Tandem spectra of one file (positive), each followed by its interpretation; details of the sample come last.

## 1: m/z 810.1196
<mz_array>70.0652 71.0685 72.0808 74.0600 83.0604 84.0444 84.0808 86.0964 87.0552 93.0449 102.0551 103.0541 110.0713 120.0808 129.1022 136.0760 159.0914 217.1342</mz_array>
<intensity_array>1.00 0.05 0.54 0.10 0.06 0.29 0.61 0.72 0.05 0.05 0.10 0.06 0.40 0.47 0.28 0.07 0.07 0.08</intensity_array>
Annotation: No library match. No formula scored well. Fragments with one fitting formula: 159.0914 C10H11N2+, 136.0760 C8H10NO+, 129.1022 C6H13N2O+, 120.0808 C8H10N+, 110.0713 C5H8N3+, 103.0541 C8H7+, 102.0551 C4H8NO2+, 93.0449 C5H5N2+, 86.0964 C5H12N+, 84.0808 C5H10N+, 84.0444 C4H6NO+, 83.0604 C4H7N2+, 74.0600 C3H8NO+, 72.0808 C4H10N+, 70.0652 C4H8N+. RT 6.1 min.

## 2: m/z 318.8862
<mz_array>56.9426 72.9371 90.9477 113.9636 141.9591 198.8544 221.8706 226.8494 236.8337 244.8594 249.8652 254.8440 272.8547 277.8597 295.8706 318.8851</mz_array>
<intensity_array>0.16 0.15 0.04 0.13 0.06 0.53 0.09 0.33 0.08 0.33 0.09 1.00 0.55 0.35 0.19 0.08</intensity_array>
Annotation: Likely inorganic or metal-containing ion. RT 6.1 min.

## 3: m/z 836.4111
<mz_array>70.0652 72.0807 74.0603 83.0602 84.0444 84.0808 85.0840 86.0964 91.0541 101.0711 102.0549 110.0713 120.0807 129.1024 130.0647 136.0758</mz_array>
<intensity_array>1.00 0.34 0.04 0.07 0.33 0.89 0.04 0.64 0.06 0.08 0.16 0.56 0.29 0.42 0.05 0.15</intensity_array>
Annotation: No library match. No formula scored well. Fragments with one fitting formula: 136.0758 C8H10NO+, 130.0647 C9H8N+, 129.1024 C6H13N2O+, 120.0807 C8H10N+, 110.0713 C5H8N3+, 102.0549 C4H8NO2+, 101.0711 C4H9N2O+, 91.0541 C7H7+, 86.0964 C5H12N+, 84.0808 C5H10N+, 84.0444 C4H6NO+, 83.0602 C4H7N2+, 72.0807 C4H10N+, 70.0652 C4H8N+. RT 6.2 min.

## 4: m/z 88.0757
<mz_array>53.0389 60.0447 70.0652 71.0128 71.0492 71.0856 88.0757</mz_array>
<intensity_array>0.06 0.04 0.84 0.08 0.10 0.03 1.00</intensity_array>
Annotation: C4H10NO+; most likely C4H9NO as [M+H]+. No structure assigned. This scan alone may not settle the call. RT 6.2 min.
Structure candidates for C4H9NO [M+H]+, most likely first: 29% 2-(1-Aziridinyl)ethanol, OCCN1CC1; 5% pyrrolidin-3-ol, OC1CCNC1; 4% 3-aminobutan-2-one, CC(=O)C(C)N; 62% none of these
Peak formulas, by exact mass: 53.0389: C4H5+ (loss of H2O + NH3); 60.0447: C2H6NO+ (loss of C2H4); 70.0652: C4H8N+ (loss of H2O); 71.0492: C4H7O+ (loss of NH3); 88.0757: C4H10NO+ precursor

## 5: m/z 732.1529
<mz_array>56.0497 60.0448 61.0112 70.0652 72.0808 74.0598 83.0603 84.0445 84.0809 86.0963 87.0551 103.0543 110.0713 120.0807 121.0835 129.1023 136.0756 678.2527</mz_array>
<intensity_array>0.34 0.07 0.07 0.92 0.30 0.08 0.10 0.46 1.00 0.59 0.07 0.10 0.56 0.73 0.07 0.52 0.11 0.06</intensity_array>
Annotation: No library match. Formula candidates: C31H30N3O18+, score 0.15. Fragments with one fitting formula: 136.0756 C8H10NO+, 129.1023 C6H13N2O+, 120.0807 C8H10N+, 110.0713 C5H8N3+, 103.0543 C8H7+, 87.0551 C3H7N2O+, 86.0963 C5H12N+, 84.0809 C5H10N+, 84.0445 C4H6NO+, 83.0603 C4H7N2+, 74.0598 C3H8NO+, 72.0808 C4H10N+, 70.0652 C4H8N+, 60.0448 C2H6NO+, 56.0497 C3H6N+. RT 6.3 min.

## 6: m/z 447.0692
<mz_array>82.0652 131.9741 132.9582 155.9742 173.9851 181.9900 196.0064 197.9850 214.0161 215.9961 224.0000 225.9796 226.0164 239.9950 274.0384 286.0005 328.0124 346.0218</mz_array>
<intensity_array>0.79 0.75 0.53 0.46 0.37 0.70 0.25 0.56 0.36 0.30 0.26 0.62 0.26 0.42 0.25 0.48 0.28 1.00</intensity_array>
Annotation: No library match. No formula scored well. Fragments with one fitting formula: 82.0652 C5H8N+. RT 6.4 min.

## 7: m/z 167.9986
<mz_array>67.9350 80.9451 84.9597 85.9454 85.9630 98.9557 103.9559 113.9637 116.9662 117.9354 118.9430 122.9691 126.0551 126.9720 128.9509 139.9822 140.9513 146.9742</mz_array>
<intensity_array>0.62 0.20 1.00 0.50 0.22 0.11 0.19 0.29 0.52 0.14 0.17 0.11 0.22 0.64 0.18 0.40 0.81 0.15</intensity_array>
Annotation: Likely inorganic or metal-containing ion. RT 6.4 min.

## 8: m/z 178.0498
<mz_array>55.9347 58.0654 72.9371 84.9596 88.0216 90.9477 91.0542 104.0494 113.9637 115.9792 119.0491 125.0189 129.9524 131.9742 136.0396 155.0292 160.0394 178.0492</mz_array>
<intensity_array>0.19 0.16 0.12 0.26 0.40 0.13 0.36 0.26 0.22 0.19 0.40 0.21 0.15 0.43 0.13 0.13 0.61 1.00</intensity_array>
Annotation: Ion formula C9H8NO3+; adduct and structure open. RT 6.6 min.

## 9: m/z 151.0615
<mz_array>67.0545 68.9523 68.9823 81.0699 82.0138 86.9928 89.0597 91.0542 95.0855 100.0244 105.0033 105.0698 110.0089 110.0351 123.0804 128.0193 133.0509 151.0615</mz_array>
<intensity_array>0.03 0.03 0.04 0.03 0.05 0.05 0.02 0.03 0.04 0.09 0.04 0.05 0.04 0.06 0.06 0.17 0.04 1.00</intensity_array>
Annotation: Ion formula C6H7N4O+; adduct and structure open. RT 6.7 min.

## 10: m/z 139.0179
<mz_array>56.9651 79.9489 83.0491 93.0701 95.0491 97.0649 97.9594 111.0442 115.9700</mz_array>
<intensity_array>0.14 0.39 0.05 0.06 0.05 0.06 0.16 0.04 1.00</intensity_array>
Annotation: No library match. No formula scored well. RT 6.8 min.

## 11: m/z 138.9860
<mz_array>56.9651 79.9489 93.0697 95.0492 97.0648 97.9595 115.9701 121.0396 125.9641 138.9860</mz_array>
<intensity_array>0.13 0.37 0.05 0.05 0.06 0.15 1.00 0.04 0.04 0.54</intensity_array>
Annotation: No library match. No formula scored well. RT 6.8 min.

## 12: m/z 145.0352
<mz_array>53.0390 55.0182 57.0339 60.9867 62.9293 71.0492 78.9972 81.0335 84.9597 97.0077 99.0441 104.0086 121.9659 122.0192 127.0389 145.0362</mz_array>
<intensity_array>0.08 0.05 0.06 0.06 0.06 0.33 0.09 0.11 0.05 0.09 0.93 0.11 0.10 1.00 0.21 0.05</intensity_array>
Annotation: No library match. No formula scored well. Fragments with one fitting formula: 99.0441 C5H7O2+, 71.0492 C4H7O+. RT 6.8 min.

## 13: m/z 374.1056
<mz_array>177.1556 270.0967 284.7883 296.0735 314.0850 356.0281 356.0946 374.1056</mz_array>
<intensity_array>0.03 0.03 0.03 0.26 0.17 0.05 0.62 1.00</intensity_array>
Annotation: C13H21NNaO10+; most likely C13H21NO10 as [M+Na]+. No structure assigned. RT 7.0 min.
Structure candidates for C13H21NO10 [M+Na]+, most likely first: 21% N-Acetyl-9-O-acetylneuraminic acid, CC(=O)NC1C(O)CC(O)(C(=O)O)OC1C(O)C(O)COC(C)=O; 18% CC(=O)NC1C(OC(C)=O)CC(O)(C(=O)O)OC1C(O)C(O)CO; 11% 7-O-Acetyl-N-acetylneuraminic acid, CC(=O)NC1C(O)CC(O)(C(=O)O)OC1C(OC(C)=O)C(O)CO; 4% CC(=O)N(C(C)=O)C1C(O)CC(O)(C(=O)O)OC1C(O)C(O)CO; 46% none of these
Peak formulas, by exact mass: 270.0967: C12H16NO6+; 296.0735: C11H15NNaO7+ (loss of C2H6O3); 314.0850: C11H17NNaO8+ (loss of C2H4O2); 356.0946: C13H19NNaO9+ (loss of H2O); 374.1056: C13H21NNaO10+ precursor

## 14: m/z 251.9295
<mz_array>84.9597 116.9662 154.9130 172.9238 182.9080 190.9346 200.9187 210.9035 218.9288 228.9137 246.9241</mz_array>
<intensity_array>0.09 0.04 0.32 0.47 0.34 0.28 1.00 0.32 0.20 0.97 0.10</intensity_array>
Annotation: Likely inorganic or metal-containing ion. RT 7.1 min.

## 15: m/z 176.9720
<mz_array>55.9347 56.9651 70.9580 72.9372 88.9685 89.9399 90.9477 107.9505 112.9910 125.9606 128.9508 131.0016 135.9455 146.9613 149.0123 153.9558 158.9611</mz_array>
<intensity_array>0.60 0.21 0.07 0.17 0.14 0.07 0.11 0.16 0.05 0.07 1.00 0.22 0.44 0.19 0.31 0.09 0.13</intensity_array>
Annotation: Likely inorganic or metal-containing ion. RT 7.2 min.

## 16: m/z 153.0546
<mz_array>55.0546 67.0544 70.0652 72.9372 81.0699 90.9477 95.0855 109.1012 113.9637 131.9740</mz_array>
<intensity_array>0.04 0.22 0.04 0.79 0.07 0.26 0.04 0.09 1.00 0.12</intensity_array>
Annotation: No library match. No formula scored well. Losses from the precursor: C3H2O3 to 67.0544. Fragments with one fitting formula: 81.0699 C6H9+, 67.0544 C5H7+. RT 7.5 min.

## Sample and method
Mass spectrometer: Q Exactive
Sample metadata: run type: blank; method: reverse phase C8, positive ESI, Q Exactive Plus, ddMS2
Study: Mice GIMap Large-Intestine Positive
Repository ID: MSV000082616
